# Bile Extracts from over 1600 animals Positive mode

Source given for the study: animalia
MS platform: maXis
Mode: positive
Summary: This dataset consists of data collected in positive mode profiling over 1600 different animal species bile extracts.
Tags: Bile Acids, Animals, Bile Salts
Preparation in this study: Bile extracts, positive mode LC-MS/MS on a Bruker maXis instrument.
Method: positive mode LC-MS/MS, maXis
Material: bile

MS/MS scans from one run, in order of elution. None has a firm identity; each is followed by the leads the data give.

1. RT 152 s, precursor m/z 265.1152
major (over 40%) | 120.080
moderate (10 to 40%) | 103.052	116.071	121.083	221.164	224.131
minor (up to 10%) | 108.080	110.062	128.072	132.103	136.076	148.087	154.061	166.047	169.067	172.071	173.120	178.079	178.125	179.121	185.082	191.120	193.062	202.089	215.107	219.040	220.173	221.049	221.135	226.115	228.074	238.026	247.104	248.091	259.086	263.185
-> Ion formula probably C11H18N2NaO4+. Another ion of the same compound would help confirm this.
Assigned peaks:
  116.071 = C5H10NO2+
  120.080 = C8H10N+
  132.103 = C6H14NO2+
  136.076 = C8H10NO+
  166.047 = C6H9NNaO3+
  185.082 = C9H13O4+
  247.104 = C11H16N2NaO3+
  248.091 = C11H15NNaO4+

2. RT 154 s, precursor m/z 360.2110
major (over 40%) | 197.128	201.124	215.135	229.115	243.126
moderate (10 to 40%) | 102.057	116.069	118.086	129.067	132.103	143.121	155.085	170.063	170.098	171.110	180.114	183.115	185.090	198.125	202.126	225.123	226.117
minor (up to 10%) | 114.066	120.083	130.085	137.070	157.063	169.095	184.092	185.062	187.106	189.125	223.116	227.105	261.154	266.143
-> Ion formula probably C16H30N3O6+. A better scan would help confirm this.
Assigned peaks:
  114.066 = C4H8N3O+
  116.069 = C5H10NO2+
  118.086 = C5H12NO2+
  130.085 = C6H12NO2+
  137.070 = C7H9N2O+
  155.085 = C12H11+
  169.095 = C8H13N2O2+
  183.115 = C14H15+
  184.092 = C4H14N3O5+
  185.090 = C8H13N2O3+
  187.106 = C8H15N2O3+
  189.125 = C8H17N2O3+
  197.128 = C10H17N2O2+
  201.124 = C9H17N2O3+
  223.116 = C9H19O6+
  225.123 = C11H17N2O3+
  226.117 = C10H16N3O3+
  227.105 = C15H15O2+

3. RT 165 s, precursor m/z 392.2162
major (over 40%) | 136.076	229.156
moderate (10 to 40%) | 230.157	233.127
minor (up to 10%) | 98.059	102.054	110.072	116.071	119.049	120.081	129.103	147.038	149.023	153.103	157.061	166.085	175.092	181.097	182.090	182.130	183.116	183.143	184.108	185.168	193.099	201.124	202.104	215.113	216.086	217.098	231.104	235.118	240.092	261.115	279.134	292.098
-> Likely formula C20H29N3O5 ([M+H]+, ion C20H30N3O5+).
Candidates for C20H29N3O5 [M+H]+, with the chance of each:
  37% Tyr-Pro-Ile, CCC(C)C(NC(=O)C1CCCN1C(=O)C(N)Cc1ccc(O)cc1)C(=O)O
  11% Tyr-Pro-Leu, CC(C)CC(NC(=O)C1CCCN1C(=O)C(N)Cc1ccc(O)cc1)C(=O)O
  4% Tyr-Ile-Pro, CCC(C)C(NC(=O)C(N)Cc1ccc(O)cc1)C(=O)N1CCCC1C(=O)O
  4% Tyr-Leu-Pro, CC(C)CC(NC(=O)C(N)Cc1ccc(O)cc1)C(=O)N1CCCC1C(=O)O
  44% not listed
Assigned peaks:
  110.072 = C5H8N3+
  119.049 = C8H7O+
  120.081 = C8H10N+
  136.076 = C8H10NO+
  149.023 = C8H5O3+
  166.085 = C9H12NO2+
  201.124 = C9H17N2O3+
  216.086 = C9H14NO5+
  233.127 = C13H17N2O2+
  279.134 = C14H19N2O4+

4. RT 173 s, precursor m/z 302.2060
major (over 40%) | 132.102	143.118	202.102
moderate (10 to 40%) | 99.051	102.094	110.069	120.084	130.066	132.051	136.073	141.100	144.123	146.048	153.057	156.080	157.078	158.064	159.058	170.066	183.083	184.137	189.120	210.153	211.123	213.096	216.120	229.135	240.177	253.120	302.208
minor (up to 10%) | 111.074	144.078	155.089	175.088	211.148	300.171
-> Ion formula probably C14H28N3O4+. A better scan would help confirm this. Some main peaks are unassigned, so the spectrum may be mixed.

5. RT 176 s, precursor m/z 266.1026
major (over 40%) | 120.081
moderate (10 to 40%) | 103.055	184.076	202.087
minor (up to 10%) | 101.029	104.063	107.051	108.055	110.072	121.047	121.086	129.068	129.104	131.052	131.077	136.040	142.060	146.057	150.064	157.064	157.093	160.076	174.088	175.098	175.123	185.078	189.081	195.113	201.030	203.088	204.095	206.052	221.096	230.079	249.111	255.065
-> [M+H]+ of C13H15NO5; best candidate, uncertain: N-succinyl-phenylalanine, O=C(O)CCC(=O)NC(Cc1ccccc1)C(=O)O. Class: Carboxylic acids and derivatives.
Candidates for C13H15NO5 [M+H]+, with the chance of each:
  65% N-succinyl-phenylalanine, O=C(O)CCC(=O)NC(Cc1ccccc1)C(=O)O
  35% not listed
Assigned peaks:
  103.055 = C8H7+
  120.081 = C8H10N+
  184.076 = C12H10NO+
  202.087 = C12H12NO2+

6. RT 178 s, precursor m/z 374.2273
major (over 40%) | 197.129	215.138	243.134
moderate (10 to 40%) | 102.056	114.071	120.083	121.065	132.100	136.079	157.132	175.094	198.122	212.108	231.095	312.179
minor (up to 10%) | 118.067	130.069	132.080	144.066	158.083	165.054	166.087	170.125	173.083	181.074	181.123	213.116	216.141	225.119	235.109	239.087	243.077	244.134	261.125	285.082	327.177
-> Ion formula probably C17H32N3O6+.
Candidates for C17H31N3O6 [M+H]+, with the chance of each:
  7% Glu-Ile-Leu, CCC(C)C(NC(=O)C(N)CCC(=O)O)C(=O)NC(CC(C)C)C(=O)O
  5% Glu-Leu-Ile, CCC(C)C(NC(=O)C(CC(C)C)NC(=O)C(N)CCC(=O)O)C(=O)O
  5% Ile-Glu-Ile, CCC(C)C(N)C(=O)NC(CCC(=O)O)C(=O)NC(C(=O)O)C(C)CC
  4% Leu-Glu-Leu, CC(C)CC(N)C(=O)NC(CCC(=O)O)C(=O)NC(CC(C)C)C(=O)O
  79% not listed
Assigned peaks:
  102.056 = C4H8NO2+
  121.065 = C8H9O+
  132.080 = C9H10N+
  144.066 = C6H10NO3+
  157.132 = C8H17N2O+
  165.054 = C9H9O3+
  166.087 = C9H12NO2+
  181.123 = C11H17O2+
  197.129 = C10H17N2O2+
  198.122 = C9H16N3O2+
  212.108 = C14H14NO+
  215.138 = C10H19N2O3+
  231.095 = C9H15N2O5+
  243.134 = C11H19N2O4+
  244.134 = C15H18NO2+
  261.125 = C14H17N2O3+
  312.179 = C16H26NO5+

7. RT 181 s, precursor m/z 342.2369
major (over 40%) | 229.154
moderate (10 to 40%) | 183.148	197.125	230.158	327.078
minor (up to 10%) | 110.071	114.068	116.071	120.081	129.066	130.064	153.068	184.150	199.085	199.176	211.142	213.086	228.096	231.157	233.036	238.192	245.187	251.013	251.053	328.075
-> [M+H]+ of C17H31N3O4; probably diprotin A, CCC(C)C(N)C(=O)N1CCCC1C(=O)NC(C(=O)O)C(C)CC or a near isomer.
Candidates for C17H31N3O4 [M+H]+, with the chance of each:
  37% diprotin A, CCC(C)C(N)C(=O)N1CCCC1C(=O)NC(C(=O)O)C(C)CC
  6% Ile-Pro-Leu, CCC(C)C(N)C(=O)N1CCCC1C(=O)NC(CC(C)C)C(=O)O
  5% Leu-Pro-Ile, CCC(C)C(NC(=O)C1CCCN1C(=O)C(N)CC(C)C)C(=O)O
  52% not listed
Assigned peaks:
  129.066 = C5H9N2O2+
  183.148 = C10H19N2O+
  229.154 = C11H21N2O3+

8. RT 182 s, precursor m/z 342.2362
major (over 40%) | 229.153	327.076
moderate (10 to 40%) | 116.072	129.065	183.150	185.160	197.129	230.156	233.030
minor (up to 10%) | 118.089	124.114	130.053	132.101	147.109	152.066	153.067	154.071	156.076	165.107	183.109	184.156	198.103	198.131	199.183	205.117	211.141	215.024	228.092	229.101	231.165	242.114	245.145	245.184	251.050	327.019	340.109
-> Likely formula C17H31N3O4 ([M+H]+, ion C17H32N3O4+). Class: Carboxylic acids and derivatives.
Candidates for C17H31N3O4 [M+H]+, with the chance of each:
  21% diprotin A, CCC(C)C(N)C(=O)N1CCCC1C(=O)NC(C(=O)O)C(C)CC
  4% Leu-Pro-Ile, CCC(C)C(NC(=O)C1CCCN1C(=O)C(N)CC(C)C)C(=O)O
  75% not listed
Assigned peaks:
  116.072 = C5H10NO2+
  129.065 = C5H9N2O2+
  152.066 = C3H10N3O4+
  153.067 = C7H9N2O2+
  183.150 = C10H19N2O+
  197.129 = C10H17N2O2+
  229.153 = C11H21N2O3+
  242.114 = C10H16N3O4+
  245.184 = C12H25N2O3+

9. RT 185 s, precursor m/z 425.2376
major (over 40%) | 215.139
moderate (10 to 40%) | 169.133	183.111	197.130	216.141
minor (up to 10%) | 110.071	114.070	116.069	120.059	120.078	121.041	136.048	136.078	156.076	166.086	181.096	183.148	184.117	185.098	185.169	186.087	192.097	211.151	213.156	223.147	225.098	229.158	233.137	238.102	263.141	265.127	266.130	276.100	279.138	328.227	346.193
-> Ion formula probably C20H33N4O6+. Another ion of the same compound would help confirm this.
Assigned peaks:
  110.071 = C5H8N3+
  121.041 = C6H5N2O+
  156.076 = C6H10N3O2+
  169.133 = C9H17N2O+
  181.096 = C9H13N2O2+
  183.111 = C9H15N2O2+
  183.148 = C10H19N2O+
  192.097 = C6H14N3O4+
  215.139 = C10H19N2O3+
  225.098 = C9H13N4O3+
  229.158 = C16H21O+
  265.127 = C12H17N4O3+
  346.193 = C15H28N3O6+

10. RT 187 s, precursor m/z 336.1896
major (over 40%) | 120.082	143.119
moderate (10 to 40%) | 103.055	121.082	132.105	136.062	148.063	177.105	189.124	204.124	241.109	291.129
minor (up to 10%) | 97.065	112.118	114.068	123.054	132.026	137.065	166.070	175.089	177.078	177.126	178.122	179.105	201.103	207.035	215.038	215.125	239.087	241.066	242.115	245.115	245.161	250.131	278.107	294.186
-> Likely formula C17H25N3O4 ([M+H]+, ion C17H26N3O4+).
Candidates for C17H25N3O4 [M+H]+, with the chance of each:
  5% Phe-Gly-Ile, CCC(C)C(NC(=O)CNC(=O)C(N)Cc1ccccc1)C(=O)O
  3% Phe-Ala-Val, CC(NC(=O)C(N)Cc1ccccc1)C(=O)NC(C(=O)O)C(C)C
  3% Gly-Phe-Leu, CC(C)CC(NC(=O)C(Cc1ccccc1)NC(=O)CN)C(=O)O
  3% Ala-Phe-Val, CC(N)C(=O)NC(Cc1ccccc1)C(=O)NC(C(=O)O)C(C)C
  86% not listed
Assigned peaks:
  97.065 = C6H9O+
  103.055 = C8H7+
  120.082 = C8H10N+
  123.054 = C6H7N2O+
  143.119 = C7H15N2O+
  178.122 = C11H16NO+
  189.124 = C8H17N2O3+
  201.103 = C12H13N2O+

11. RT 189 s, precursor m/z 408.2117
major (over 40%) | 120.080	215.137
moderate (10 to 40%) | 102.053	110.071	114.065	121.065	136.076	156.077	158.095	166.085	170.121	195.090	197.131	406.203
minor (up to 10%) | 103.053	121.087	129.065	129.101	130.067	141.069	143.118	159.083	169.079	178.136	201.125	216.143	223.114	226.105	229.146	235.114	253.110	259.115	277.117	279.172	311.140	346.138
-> Likely formula C20H29N3O6 ([M+H]+, ion C20H30N3O6+).
Candidates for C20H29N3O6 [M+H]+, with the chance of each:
  16% Glu-Ile-Phe, CCC(C)C(NC(=O)C(N)CCC(=O)O)C(=O)NC(Cc1ccccc1)C(=O)O
  9% Glu-Leu-Phe, CC(C)CC(NC(=O)C(N)CCC(=O)O)C(=O)NC(Cc1ccccc1)C(=O)O
  6% Leu-Glu-Phe, CC(C)CC(N)C(=O)NC(CCC(=O)O)C(=O)NC(Cc1ccccc1)C(=O)O
  69% not listed
Assigned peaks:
  103.053 = C8H7+
  110.071 = C5H8N3+
  114.065 = C4H8N3O+
  120.080 = C8H10N+
  121.065 = C8H9O+
  129.065 = C5H9N2O2+
  129.101 = C6H13N2O+
  136.076 = C8H10NO+
  141.069 = C11H9+
  143.118 = C7H15N2O+
  156.077 = C6H10N3O2+
  158.095 = C11H12N+
  166.085 = C9H12NO2+
  195.090 = C13H11N2+
  197.131 = C15H17+
  201.125 = C9H17N2O3+
  215.137 = C10H19N2O3+
  277.117 = C14H17N2O4+
  311.140 = C18H19N2O3+
  346.138 = C17H20N3O5+

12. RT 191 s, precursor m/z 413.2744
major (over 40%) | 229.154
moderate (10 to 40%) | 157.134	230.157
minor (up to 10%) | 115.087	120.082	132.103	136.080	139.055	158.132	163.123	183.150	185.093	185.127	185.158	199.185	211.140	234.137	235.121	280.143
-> Likely formula C20H36N4O5 ([M+H]+, ion C20H37N4O5+).
Candidates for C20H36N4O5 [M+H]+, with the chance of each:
  6% CCC(C)C(NC(=O)C1CCCN1C(=O)C(NC(=O)C(C)N)C(C)CC)C(=O)O (in silico)
  4% CCC(C)C(N)C(=O)NC(C)C(=O)N1CCCC1C(=O)NC(C(=O)O)C(C)CC (in silico)
  90% not listed
Assigned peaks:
  157.134 = C8H17N2O+
  183.150 = C10H19N2O+
  185.127 = C9H17N2O2+
  229.154 = C11H21N2O3+

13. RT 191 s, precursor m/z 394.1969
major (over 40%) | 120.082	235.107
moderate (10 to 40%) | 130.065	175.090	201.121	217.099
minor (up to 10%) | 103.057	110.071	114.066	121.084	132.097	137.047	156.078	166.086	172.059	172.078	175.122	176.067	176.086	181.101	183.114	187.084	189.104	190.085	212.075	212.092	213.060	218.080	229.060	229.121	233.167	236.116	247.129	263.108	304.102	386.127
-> Ion formula C19H28N3O6+; adduct and structure open.

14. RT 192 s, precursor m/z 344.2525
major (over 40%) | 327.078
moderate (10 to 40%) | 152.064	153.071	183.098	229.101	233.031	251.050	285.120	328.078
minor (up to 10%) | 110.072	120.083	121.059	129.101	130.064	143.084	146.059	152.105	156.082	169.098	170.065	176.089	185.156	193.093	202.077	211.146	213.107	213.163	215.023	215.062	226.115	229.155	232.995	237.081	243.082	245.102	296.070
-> Ion formula probably C17H34N3O4+. A better scan would help confirm this. Some main peaks are unassigned, so the spectrum may be mixed.

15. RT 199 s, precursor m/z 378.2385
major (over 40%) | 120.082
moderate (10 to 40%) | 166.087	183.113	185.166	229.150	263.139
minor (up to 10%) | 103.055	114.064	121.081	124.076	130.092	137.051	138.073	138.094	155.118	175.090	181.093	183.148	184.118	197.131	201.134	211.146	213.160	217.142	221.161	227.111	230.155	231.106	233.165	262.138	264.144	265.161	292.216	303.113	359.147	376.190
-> Ion formula probably C20H32N3O4+. A better scan would help confirm this.
Candidates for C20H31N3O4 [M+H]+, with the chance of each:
  19% Phe-Val-Ile, CCC(C)C(NC(=O)C(NC(=O)C(N)Cc1ccccc1)C(C)C)C(=O)O
  13% Phe-Val-Leu, CC(C)CC(NC(=O)C(NC(=O)C(N)Cc1ccccc1)C(C)C)C(=O)O
  3% Leu-Phe-Val, CC(C)CC(N)C(=O)NC(Cc1ccccc1)C(=O)NC(C(=O)O)C(C)C
  65% not listed
Assigned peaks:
  103.055 = C8H7+
  120.082 = C8H10N+
  155.118 = C8H15N2O+
  166.087 = C9H12NO2+
  183.113 = C9H15N2O2+
  183.148 = C10H19N2O+
  213.160 = C11H21N2O2+
  233.165 = C14H21N2O+
  263.139 = C14H19N2O3+

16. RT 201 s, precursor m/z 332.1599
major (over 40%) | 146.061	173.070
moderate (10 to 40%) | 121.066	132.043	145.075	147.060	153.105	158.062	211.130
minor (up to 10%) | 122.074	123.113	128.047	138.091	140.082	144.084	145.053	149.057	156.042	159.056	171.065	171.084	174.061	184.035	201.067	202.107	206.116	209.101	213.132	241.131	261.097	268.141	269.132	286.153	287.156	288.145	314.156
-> Likely formula C17H21N3O4 ([M+H]+, ion C17H22N3O4+).
Assigned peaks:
  132.043 = C8H6NO+
  138.091 = C8H12NO+
  140.082 = C6H10N3O+
  145.075 = C9H9N2+
  146.061 = C9H8NO+
  159.056 = C9H7N2O+
  171.065 = C8H11O4+
  173.070 = C10H9N2O+
  184.035 = C6H6N3O4+
  201.067 = C11H9N2O2+
  202.107 = C9H16NO4+
  206.116 = C12H16NO2+
  241.131 = C15H17N2O+
  286.153 = C16H20N3O2+
